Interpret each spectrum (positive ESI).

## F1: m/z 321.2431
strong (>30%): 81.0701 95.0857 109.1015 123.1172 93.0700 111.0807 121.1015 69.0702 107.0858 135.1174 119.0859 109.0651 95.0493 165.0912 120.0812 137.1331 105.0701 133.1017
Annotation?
Small ions: 137.1331 C10H17+, 135.1174 C10H15+, 133.1017 C10H13+, 123.1172 C9H15+, 120.0812 C8H10N+, 119.0859 C9H11+, 111.0807 C7H11O+, 109.1015 C8H13+, 109.0651 C7H9O+, 107.0858 C8H11+, 105.0701 C8H9+, 95.0857 C7H11+, 95.0493 C6H7O+, 93.0700 C7H9+, 81.0701 C6H9+, 69.0702 C5H9+. Commonly read as 120.0812 (phenylalanine immonium), though other structures fit. tR 207 s.

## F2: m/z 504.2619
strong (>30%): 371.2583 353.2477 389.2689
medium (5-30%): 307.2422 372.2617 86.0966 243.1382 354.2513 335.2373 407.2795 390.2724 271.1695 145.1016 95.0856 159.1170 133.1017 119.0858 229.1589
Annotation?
Best ion formula, uncertain: C24H42NO8S+. tR 207 s.

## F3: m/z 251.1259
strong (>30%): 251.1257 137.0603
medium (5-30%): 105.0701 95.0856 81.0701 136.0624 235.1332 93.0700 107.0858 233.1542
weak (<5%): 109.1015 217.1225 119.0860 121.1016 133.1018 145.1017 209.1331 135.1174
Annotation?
Best ion formula, uncertain: C12H20NaO4+. Estimated probability 0.78. tR 207 s.
Peak assignments: 81.0701 C6H9+ (C6H11NaO4 lost); 93.0700 C7H9+ (C5H11NaO4 lost); 95.0856 C7H11+ (C5H9NaO4 lost); 105.0701 C8H9+ (C4H11NaO4 lost); 107.0858 C8H11+ (C4H9NaO4 lost); 109.1015 C8H13+ (C4H7NaO4 lost); 119.0860 C9H11+ (C3H9NaO4 lost); 133.1018 C10H13+ (C2H7NaO4 lost); 137.0603 C8H9O2+ (C4H11NaO2 lost); 145.1017 C11H13+ (CH7NaO4 lost); 251.1257 C12H20NaO4+ (precursor)

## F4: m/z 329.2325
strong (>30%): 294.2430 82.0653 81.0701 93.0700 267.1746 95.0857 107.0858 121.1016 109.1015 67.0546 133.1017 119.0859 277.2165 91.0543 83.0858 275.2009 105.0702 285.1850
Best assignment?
Ion formula C18H33O5+; adduct and structure open. Estimated probability 1.00. tR 206 s.
Peak assignments: 67.0546 C5H7+; 81.0701 C6H9+; 83.0858 C6H11+; 91.0543 C7H7+; 93.0700 C7H9+; 95.0857 C7H11+; 105.0702 C8H9+; 107.0858 C8H11+; 109.1015 C8H13+; 119.0859 C9H11+; 133.1017 C10H13+ (C8H20O5 lost); 275.2009 C18H27O2+ (3 H2O lost)

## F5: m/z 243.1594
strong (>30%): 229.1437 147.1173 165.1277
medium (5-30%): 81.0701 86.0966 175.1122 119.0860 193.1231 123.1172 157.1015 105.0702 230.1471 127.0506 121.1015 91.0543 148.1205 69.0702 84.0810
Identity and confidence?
Small ions: 165.1277 C11H17O+, 123.1172 C9H15+, 86.0966 C5H12N+, 84.0810 C5H10N+, 81.0701 C6H9+, 69.0702 C5H9+. Commonly read as 86.0966 (leucine or isoleucine immonium), though other structures fit. tR 209 s.

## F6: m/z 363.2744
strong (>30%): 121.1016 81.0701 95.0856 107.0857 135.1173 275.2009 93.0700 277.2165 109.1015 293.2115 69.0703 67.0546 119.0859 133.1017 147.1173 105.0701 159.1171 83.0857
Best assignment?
Small ions: 159.1171 C12H15+, 147.1173 C11H15+, 135.1173 C10H15+, 133.1017 C10H13+, 119.0859 C9H11+, 109.1015 C8H13+, 107.0857 C8H11+, 105.0701 C8H9+, 95.0856 C7H11+, 93.0700 C7H9+, 83.0857 C6H11+, 81.0701 C6H9+, 69.0703 C5H9+, 67.0546 C5H7+. tR 211 s.

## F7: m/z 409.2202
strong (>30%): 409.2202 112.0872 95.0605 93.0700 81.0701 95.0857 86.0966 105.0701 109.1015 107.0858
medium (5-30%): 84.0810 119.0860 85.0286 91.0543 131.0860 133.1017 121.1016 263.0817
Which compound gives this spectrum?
Ranked ion formulas (unconfirmed): C18H29N6O5+ 0.10. Small ions: 133.1017 C10H13+, 131.0860 C10H11+, 119.0860 C9H11+, 112.0872 C5H10N3+, 109.1015 C8H13+, 107.0858 C8H11+, 105.0701 C8H9+, 95.0857 C7H11+, 95.0605 C5H7N2+, 93.0700 C7H9+, 91.0543 C7H7+, 86.0966 C5H12N+, 85.0286 C4H5O2+, 84.0810 C5H10N+, 81.0701 C6H9+. Commonly read as 91.0543 (benzyl or tropylium), 86.0966 (leucine or isoleucine immonium), 84.0810 (lysine or pipecolate immonium), though other structures fit. tR 207 s.

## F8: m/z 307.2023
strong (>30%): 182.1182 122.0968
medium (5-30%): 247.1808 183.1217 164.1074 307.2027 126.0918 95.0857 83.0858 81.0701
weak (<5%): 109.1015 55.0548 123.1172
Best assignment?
Best ion formula, uncertain: C17H27N2O3+. Estimated probability 0.51. tR 209 s.
Peak assignments: 81.0701 C6H9+; 83.0858 C6H11+; 95.0857 C7H11+; 109.1015 C8H13+ (C9H14N2O3 lost); 122.0968 C8H12N+ (C9H15NO3 lost); 126.0918 C7H12NO+ (C10H15NO2 lost); 164.1074 C10H14NO+ (C7H13NO2 lost); 182.1182 C10H16NO2+ (C7H11NO lost); 247.1808 C15H23N2O+ (C2H4O2 lost); 307.2027 C17H27N2O3+ (precursor)

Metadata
Organism: Mus musculus
Acquired on: Q-Exactive
Study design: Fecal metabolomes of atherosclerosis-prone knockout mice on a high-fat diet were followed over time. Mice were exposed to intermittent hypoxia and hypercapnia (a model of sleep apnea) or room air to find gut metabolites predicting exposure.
Sample: material: feces
Title: assorted dataset
MassIVE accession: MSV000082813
